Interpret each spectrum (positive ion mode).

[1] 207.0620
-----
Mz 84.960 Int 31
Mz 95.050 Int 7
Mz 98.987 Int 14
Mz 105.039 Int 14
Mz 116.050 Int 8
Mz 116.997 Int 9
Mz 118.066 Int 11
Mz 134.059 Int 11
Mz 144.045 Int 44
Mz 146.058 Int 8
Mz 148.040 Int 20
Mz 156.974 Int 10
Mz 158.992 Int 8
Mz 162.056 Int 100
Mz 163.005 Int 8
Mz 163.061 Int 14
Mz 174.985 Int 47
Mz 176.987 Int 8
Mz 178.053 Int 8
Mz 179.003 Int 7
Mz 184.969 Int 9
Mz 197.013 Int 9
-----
Reads as calcium adduct ion (CaC6H17NO2S+). Retention time: 45 s.

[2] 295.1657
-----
Mz 137.071 Int 7 (C7H9N2O+ (C8H14O3 lost))
Mz 177.141 Int 12 (C11H17N2+ (C4H6O4 lost))
Mz 193.135 Int 12 (C11H17N2O+ (C4H6O3 lost))
Mz 197.014 Int 11
Mz 204.138 Int 8 (C13H18NO+ (C2H5NO3 lost))
Mz 205.135 Int 14 (C12H17N2O+ (C3H6O3 lost))
Mz 206.140 Int 9 (C9H20NO4+ (C6H3N lost))
Mz 207.150 Int 37 (C12H19N2O+ (C3H4O3 lost))
Mz 215.024 Int 15
Mz 221.166 Int 20 (C13H21N2O+ (C2H2O3 lost))
Mz 231.153 Int 18
Mz 247.148 Int 9
Mz 249.162 Int 63 (C14H21N2O2+ (CH2O2 lost))
Mz 250.157 Int 10
Mz 258.963 Int 21
Mz 259.146 Int 11 (C15H19N2O2+ (2 H2O lost))
Mz 267.169 Int 8 (C14H23N2O3+ (CO lost))
Mz 277.156 Int 100 (C15H21N2O3+ (H2O lost))
Mz 278.163 Int 15
Mz 279.172 Int 26
Mz 293.135 Int 8
Mz 295.166 Int 51 (precursor)
-----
C15H23N2O4+; most likely C15H22N2O4 as [M+H]+. No structure assigned. Retention time: 165 s.

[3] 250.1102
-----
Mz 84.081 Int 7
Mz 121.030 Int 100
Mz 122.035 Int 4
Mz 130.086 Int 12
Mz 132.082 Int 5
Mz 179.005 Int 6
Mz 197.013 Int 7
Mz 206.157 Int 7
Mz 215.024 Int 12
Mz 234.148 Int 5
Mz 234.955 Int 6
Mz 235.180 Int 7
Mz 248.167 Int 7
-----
Tentative formulas, best first: C10H20NO4S+, score 0.30; C13H16NO4+, score 0.13. Fragments with one fitting formula: 84.081 C5H10N+. Retention time: 199 s.

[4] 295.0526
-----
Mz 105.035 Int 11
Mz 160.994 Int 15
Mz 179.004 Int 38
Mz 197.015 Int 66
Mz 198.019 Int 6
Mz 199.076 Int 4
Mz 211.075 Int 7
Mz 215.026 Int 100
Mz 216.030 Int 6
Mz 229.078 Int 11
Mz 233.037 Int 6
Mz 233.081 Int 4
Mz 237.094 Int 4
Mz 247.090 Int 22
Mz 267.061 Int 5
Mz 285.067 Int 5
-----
Reads as metal adduct ion. Retention time: 224 s.

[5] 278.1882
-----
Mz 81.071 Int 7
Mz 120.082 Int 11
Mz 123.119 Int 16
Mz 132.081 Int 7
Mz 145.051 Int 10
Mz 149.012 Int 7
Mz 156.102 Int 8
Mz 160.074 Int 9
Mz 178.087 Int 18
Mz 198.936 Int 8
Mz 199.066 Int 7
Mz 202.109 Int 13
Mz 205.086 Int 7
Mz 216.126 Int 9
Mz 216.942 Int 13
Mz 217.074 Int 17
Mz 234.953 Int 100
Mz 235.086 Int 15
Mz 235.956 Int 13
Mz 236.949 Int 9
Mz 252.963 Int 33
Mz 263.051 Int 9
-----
Best ion formula, uncertain: C15H24N3O2+. This scan alone may not settle the call. Some main peaks are unassigned, so the spectrum may be mixed. Retention time: 182 s.

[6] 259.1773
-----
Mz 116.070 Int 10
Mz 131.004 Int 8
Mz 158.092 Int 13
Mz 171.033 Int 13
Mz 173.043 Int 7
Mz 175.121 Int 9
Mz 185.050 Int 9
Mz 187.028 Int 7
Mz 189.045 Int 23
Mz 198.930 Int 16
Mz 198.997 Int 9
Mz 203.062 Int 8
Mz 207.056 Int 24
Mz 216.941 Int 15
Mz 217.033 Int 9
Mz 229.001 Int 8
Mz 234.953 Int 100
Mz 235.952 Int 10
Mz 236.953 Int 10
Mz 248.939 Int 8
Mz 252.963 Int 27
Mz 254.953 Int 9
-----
Best ion formula, uncertain: C11H23N4O3+. This scan alone may not settle the call. Some main peaks are unassigned, so the spectrum may be mixed. Retention time: 45 s.

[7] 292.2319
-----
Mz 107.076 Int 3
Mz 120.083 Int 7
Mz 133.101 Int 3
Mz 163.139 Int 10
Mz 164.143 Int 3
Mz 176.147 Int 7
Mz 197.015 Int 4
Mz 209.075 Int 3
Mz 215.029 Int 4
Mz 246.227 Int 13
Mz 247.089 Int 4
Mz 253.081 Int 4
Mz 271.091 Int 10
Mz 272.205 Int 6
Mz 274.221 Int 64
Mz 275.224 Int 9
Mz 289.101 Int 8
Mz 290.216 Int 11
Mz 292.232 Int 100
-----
Mass differences fit H2O to 274.221, CH2O2 to 246.227. Retention time: 255 s.

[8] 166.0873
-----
Mz 77.040 Int 4 (C6H5+ phenyl)
Mz 79.055 Int 5 (C6H7+ (C3H5NO2 lost))
Mz 84.960 Int 23
Mz 91.055 Int 7 (C7H7+ benzyl/tropylium)
Mz 93.071 Int 7 (C7H9+ (C2H3NO2 lost))
Mz 95.050 Int 9 (C6H7O+ (C3H5NO lost))
Mz 102.971 Int 5
Mz 103.054 Int 66 (C8H7+ (CH5NO2 lost))
Mz 105.045 Int 11
Mz 120.081 Int 100 (C8H10N+ phenylalanine immonium)
Mz 121.085 Int 14
Mz 147.031 Int 4
Mz 164.106 Int 4
-----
[M+H]+ of C9H11NO2, probably Phenylalanine, NC(Cc1ccccc1)C(=O)O. Class: Carboxylic acids and derivatives. This scan alone may not settle the call. Retention time: 29 s.
Chance of each structure for C9H11NO2 [M+H]+: 80% Phenylalanine, NC(Cc1ccccc1)C(=O)O | 20% other

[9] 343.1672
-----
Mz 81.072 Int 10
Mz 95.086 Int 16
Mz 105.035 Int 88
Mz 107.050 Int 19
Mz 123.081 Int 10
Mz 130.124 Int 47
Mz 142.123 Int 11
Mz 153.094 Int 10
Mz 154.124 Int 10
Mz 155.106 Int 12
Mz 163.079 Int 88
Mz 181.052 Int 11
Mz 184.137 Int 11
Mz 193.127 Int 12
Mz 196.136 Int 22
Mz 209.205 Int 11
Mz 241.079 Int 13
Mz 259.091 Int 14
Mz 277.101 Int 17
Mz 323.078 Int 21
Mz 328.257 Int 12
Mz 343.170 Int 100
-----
Fragments with one fitting formula: 95.086 C7H11+, 81.072 C6H9+. Retention time: 235 s.

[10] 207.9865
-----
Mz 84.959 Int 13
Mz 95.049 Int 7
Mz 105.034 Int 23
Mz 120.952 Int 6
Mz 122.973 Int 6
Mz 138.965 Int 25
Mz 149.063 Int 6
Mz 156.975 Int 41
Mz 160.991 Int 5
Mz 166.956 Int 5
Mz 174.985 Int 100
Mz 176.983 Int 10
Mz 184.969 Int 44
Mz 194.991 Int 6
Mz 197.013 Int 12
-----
Reads as inorganic or metal-containing ion. Retention time: 82 s.

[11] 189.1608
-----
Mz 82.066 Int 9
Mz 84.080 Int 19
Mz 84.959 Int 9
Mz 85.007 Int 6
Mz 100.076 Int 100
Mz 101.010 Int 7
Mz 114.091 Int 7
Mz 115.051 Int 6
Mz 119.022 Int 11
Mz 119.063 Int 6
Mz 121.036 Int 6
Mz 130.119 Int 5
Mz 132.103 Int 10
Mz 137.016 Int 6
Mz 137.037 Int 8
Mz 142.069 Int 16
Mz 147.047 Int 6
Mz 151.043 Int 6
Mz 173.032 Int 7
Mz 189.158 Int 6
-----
Tentative formulas, best first: C9H21N2O2+, score 0.10. Fragments with one fitting formula: 84.080 C5H10N+. Retention time: 18 s.

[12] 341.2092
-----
Mz 105.034 Int 17 (C7H5O+)
Mz 163.075 Int 10 (C10H11O2+ (C7H18N2O3 lost))
Mz 177.139 Int 18 (C11H17N2+ (C6H12O5 lost))
Mz 207.151 Int 20 (C12H19N2O+ (C5H10O4 lost))
Mz 219.150 Int 11 (C13H19N2O+ (C4H10O4 lost))
Mz 223.146 Int 12 (C12H19N2O2+ (C5H10O3 lost))
Mz 231.151 Int 8 (C14H19N2O+ (C3H10O4 lost))
Mz 233.130 Int 9
Mz 235.146 Int 87 (C13H19N2O2+ (C4H10O3 lost))
Mz 236.148 Int 14
Mz 237.161 Int 29 (C13H21N2O2+ (C4H8O3 lost))
Mz 249.163 Int 12 (C14H21N2O2+ (C3H8O3 lost))
Mz 251.140 Int 25 (C13H19N2O3+ (C4H10O2 lost))
Mz 253.156 Int 100 (C13H21N2O3+ (C4H8O2 lost))
Mz 254.159 Int 13
Mz 259.145 Int 12 (C15H19N2O2+ (C2H10O3 lost))
Mz 277.156 Int 29 (C15H21N2O3+ (C2H8O2 lost))
Mz 295.168 Int 15 (C15H23N2O4+ (C2H6O lost))
Mz 323.199 Int 51 (C17H27N2O4+ (H2O lost))
Mz 339.144 Int 9
Mz 339.186 Int 8
Mz 341.207 Int 38 (precursor)
-----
Best ion formula, uncertain: C17H29N2O5+. Retention time: 180 s.

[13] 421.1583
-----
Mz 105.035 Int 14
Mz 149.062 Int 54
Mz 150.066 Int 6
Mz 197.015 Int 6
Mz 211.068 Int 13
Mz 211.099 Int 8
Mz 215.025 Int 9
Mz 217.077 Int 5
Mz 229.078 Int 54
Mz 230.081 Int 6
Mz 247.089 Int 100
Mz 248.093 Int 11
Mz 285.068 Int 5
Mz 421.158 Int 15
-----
Tentative formulas, best first: C15H25N4O10+, score 0.13. Retention time: 223 s.

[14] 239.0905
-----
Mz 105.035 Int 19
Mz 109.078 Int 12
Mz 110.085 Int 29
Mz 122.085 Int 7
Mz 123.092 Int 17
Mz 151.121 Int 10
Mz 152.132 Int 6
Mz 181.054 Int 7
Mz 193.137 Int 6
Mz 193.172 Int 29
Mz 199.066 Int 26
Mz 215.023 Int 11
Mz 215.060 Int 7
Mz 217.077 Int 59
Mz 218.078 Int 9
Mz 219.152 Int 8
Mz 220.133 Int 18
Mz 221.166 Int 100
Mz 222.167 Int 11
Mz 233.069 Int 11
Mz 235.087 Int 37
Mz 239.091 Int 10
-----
Fragments with one fitting formula: 109.078 C6H9N2+. Retention time: 181 s.

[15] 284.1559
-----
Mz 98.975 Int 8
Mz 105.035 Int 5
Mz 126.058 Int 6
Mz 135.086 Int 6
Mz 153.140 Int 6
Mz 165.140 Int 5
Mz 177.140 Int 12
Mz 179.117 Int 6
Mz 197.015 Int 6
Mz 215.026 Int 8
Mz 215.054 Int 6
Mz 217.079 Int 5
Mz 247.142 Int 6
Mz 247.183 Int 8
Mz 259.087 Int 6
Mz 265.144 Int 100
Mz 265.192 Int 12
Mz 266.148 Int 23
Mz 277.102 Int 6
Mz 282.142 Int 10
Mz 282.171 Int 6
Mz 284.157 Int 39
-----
Fragments with one fitting formula: 165.140 C10H17N2+, 153.140 C9H17N2+. Retention time: 172 s.

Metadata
Species: Homo sapiens
Instrument: impact
Sample: extract: methanol-water (1:1); material: feces; method: C18 reverse phase, positive ESI, Bruker Maxis Impact; clinical group: type 1 diabetes
Project: SEED Grants - - Fecal
